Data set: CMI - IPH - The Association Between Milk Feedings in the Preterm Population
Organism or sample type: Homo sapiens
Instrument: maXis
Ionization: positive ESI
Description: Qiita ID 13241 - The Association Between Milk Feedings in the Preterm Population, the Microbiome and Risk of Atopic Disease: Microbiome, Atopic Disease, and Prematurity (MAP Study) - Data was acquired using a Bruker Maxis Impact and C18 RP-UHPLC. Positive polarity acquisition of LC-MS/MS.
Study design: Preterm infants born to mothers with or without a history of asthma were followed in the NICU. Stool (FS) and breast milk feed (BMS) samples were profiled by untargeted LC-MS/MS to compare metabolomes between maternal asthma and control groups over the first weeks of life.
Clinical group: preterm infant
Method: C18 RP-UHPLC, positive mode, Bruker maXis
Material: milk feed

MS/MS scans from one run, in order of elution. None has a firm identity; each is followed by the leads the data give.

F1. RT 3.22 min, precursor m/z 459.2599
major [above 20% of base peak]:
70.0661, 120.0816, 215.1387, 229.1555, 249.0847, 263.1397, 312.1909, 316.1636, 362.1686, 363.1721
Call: C24H35N4O5+; most likely C24H34N4O5 as [M+H]+. No structure assigned.
Fragment ions: 70.0661: C4H8N+ | 120.0816: C8H10N+ | 215.1387: C10H19N2O3+ | 229.1555: C11H21N2O3+ | 263.1397: C14H19N2O3+

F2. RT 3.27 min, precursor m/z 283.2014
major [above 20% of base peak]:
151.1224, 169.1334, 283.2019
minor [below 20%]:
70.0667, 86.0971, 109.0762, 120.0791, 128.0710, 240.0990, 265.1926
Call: Low-mass fragments fit 169.1334 C9H17N2O+, 128.0710 C6H10NO2+, 109.0762 C6H9N2+.

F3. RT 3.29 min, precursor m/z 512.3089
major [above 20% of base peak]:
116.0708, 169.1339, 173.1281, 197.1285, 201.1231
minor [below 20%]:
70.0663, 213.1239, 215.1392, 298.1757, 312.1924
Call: Ion formula probably C24H42N5O7+. The call may need more than this one scan.
Fragment ions: 116.0708: C5H10NO2+ | 169.1339: C9H17N2O+ | 173.1281: C8H17N2O2+ | 197.1285: C10H17N2O2+ | 201.1231: C9H17N2O3+ | 213.1239: C10H17N2O3+ | 215.1392: C10H19N2O3+ | 298.1757: C14H24N3O4+ | 312.1924: C15H26N3O4+
